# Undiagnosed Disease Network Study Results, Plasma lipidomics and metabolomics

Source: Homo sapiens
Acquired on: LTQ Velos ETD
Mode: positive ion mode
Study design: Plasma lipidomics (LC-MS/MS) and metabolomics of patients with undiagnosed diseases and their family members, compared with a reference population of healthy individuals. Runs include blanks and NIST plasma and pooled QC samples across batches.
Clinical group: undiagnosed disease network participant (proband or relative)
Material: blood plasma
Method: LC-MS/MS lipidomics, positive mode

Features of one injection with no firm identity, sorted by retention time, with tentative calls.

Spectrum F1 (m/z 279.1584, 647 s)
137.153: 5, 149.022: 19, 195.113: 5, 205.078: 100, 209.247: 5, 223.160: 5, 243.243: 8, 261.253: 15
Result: Best ion formula, uncertain: C16H23O4+. Some main peaks are unassigned, so the spectrum may be mixed.

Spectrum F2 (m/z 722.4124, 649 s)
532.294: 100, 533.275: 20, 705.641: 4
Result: [M+Na]+ of C42H57N3O6; best candidate, uncertain: Antioxidant TH-1790, Cc1cc(C(C)(C)C)c(O)c(C)c1Cn1c(=O)n(Cc2c(C)cc(C(C)(C)C)c(O)c2C)c(=O)n(Cc2c(C)cc(C(C)(C)C)c(O)c2C)c1=O. A better scan would help confirm this.
Ranked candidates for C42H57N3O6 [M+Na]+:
  0.53 Antioxidant TH-1790, Cc1cc(C(C)(C)C)c(O)c(C)c1Cn1c(=O)n(Cc2c(C)cc(C(C)(C)C)c(O)c2C)c(=O)n(Cc2c(C)cc(C(C)(C)C)c(O)c2C)c1=O
  0.03 CCc1cc(Cn2c(=O)n(Cc3cc(CC)c(O)c(C(C)(C)C)c3)c(=O)n(Cc3cc(CC)c(O)c(C(C)(C)C)c3)c2=O)cc(C(C)(C)C)c1O
  0.03 CC(C)c1cc(Cn2c(=O)n(Cc3cc(C(C)C)c(O)c(C(C)C)c3)c(=O)n(Cc3cc(C(C)C)c(O)c(C(C)C)c3)c2=O)cc(C(C)C)c1O
  0.41 something else
Peak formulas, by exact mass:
  532.294: C33H39N3NaO2+

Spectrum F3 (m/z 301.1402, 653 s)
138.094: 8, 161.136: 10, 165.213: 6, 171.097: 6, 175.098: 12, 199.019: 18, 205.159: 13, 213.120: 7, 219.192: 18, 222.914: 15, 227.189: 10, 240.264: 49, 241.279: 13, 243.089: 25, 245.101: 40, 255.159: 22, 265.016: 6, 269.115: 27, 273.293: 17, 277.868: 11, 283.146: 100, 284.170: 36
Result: Best ion formula, uncertain: C16H22NaO4+. A better scan would help confirm this. Some main peaks are unassigned, so the spectrum may be mixed.

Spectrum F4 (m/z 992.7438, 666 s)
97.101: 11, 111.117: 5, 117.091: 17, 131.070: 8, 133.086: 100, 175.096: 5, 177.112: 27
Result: Ion C50H106NO17+, likely [M+NH4]+ of C50H102O17; structure open.
Ranked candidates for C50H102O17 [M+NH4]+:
  0.50 CCCCCCCCCCCCCCCCCCOCCOCCOCCOCCOCCOCCOCCOCCOCCOCCOCCOCCOCCOCCOCCOCCO
  0.05 CC(C)CCCCCCCCCCCCCCCOCCOCCOCCOCCOCCOCCOCCOCCOCCOCCOCCOCCOCCOCCOCCOCCO
  0.45 something else
Peak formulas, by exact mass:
  97.101: C7H13+
  111.117: C8H15+
  117.091: C6H13O2+
  131.070: C6H11O3+
  133.086: C6H13O3+
  175.096: C8H15O4+
  177.112: C8H17O4+

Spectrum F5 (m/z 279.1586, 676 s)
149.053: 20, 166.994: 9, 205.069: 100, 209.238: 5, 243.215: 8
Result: Composition C16H23O4+; not identified further. A better scan would help confirm this. Some main peaks are unassigned, so the spectrum may be mixed.

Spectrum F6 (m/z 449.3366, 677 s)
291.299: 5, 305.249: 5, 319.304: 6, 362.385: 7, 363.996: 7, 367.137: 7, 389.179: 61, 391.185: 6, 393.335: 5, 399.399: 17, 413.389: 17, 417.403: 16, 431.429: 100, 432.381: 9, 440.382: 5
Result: Best ion formula, uncertain: C26H45N2O4+. A better scan would help confirm this. Some main peaks are unassigned, so the spectrum may be mixed.

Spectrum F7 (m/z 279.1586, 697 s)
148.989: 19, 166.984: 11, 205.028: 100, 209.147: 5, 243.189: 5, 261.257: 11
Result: Composition C16H23O4+; not identified further. A better scan would help confirm this. Some main peaks are unassigned, so the spectrum may be mixed.

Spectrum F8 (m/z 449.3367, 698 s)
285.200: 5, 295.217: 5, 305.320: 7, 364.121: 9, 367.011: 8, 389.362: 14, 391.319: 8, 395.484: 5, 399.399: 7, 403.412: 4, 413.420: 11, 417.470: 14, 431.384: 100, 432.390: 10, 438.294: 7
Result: Best ion formula, uncertain: C26H45N2O4+. A better scan would help confirm this. Some main peaks are unassigned, so the spectrum may be mixed.

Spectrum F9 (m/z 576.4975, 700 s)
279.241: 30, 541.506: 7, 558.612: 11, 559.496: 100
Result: Best ion formula, uncertain: C36H66NO4+. A better scan would help confirm this.
Peak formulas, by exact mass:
  559.496: C36H65NO3+•

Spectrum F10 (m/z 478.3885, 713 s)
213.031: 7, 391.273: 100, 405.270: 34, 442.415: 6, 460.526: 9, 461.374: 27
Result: Best ion formula, uncertain: C29H52NO4+. A better scan would help confirm this.

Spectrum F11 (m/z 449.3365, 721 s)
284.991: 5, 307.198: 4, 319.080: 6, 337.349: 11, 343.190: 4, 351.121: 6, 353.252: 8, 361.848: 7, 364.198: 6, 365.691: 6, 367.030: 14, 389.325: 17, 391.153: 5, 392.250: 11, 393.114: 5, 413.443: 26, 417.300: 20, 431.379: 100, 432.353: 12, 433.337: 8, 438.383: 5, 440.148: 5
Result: Best ion formula, uncertain: C26H45N2O4+. A better scan would help confirm this. Some main peaks are unassigned, so the spectrum may be mixed.

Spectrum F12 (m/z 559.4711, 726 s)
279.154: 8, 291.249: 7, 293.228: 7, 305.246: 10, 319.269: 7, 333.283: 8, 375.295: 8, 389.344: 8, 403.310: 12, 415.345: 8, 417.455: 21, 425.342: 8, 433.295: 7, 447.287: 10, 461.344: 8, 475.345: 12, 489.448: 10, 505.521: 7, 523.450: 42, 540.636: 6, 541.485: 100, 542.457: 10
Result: Best ion formula, uncertain: C36H63O4+. Some main peaks are unassigned, so the spectrum may be mixed.

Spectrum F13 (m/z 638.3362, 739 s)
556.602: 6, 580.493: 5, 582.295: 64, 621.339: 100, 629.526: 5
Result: Best ion formula, uncertain: C33H54NO7P2+. This ion alone may not settle the call.

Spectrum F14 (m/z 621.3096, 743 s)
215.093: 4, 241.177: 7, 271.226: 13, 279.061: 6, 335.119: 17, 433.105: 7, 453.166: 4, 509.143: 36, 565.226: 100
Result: Composition C33H51O7P2+; not identified further. A better scan would help confirm this. Some main peaks are unassigned, so the spectrum may be mixed.

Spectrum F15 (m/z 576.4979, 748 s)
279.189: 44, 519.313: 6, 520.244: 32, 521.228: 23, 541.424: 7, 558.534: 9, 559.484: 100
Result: Best ion formula, uncertain: C36H66NO4+. A better scan would help confirm this. Some main peaks are unassigned, so the spectrum may be mixed.

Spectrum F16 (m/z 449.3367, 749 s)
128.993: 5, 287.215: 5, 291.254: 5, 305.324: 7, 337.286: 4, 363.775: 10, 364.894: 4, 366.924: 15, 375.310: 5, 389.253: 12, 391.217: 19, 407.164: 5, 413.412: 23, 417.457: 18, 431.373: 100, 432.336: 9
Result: Best ion formula, uncertain: C26H45N2O4+. A better scan would help confirm this. Some main peaks are unassigned, so the spectrum may be mixed.

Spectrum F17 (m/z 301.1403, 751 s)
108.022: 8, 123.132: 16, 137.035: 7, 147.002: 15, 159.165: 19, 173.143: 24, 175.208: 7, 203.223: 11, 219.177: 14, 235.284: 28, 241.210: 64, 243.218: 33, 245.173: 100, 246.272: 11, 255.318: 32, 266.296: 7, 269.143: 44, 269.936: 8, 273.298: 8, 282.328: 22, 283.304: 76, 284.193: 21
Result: Composition C16H22NaO4+; not identified further. This ion alone may not settle the call. Some main peaks are unassigned, so the spectrum may be mixed.

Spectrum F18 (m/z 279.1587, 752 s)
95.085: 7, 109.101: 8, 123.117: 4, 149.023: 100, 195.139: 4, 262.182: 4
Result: [M+H]+ of C16H22O4; a weak lead is Dibutyl phthalate, CCCCOC(=O)c1ccccc1C(=O)OCCCC or something close to it. Likely class: Benzene and substituted derivatives.
Ranked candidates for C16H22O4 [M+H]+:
  0.51 Dibutyl phthalate, CCCCOC(=O)c1ccccc1C(=O)OCCCC
  0.07 Diisobutyl phthalate, CC(C)COC(=O)c1ccccc1C(=O)OCC(C)C
  0.05 MEHP, CCCCC(CC)COC(=O)c1ccccc1C(=O)O
  0.37 something else
Peak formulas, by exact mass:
  95.085: C7H11+
  109.101: C8H13+
  123.117: C9H15+
  149.023: C8H5O3+

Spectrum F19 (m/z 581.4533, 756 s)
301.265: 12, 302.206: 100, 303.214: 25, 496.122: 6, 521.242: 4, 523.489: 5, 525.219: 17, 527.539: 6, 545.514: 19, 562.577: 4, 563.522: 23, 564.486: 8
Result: Best ion formula, uncertain: C36H62NaO4+. This ion alone may not settle the call.

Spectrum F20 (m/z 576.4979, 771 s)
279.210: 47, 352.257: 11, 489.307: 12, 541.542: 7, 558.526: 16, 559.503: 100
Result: Best ion formula, uncertain: C36H66NO4+. A better scan would help confirm this. Some main peaks are unassigned, so the spectrum may be mixed.

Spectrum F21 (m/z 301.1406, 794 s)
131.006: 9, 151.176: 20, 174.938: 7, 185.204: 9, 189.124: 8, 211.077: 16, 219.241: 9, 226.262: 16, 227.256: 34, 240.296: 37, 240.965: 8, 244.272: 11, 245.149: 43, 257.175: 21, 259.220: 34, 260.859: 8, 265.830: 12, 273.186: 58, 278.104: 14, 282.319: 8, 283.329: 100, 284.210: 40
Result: Composition C16H22NaO4+; not identified further. This ion alone may not settle the call. Some main peaks are unassigned, so the spectrum may be mixed.

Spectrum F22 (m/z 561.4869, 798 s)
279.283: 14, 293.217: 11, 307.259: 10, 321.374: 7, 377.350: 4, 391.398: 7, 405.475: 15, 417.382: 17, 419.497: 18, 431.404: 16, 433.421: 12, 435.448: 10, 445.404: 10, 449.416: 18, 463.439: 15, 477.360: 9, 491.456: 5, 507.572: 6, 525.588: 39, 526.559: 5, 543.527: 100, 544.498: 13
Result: Composition C36H65O4+; not identified further. A better scan would help confirm this. Some main peaks are unassigned, so the spectrum may be mixed.
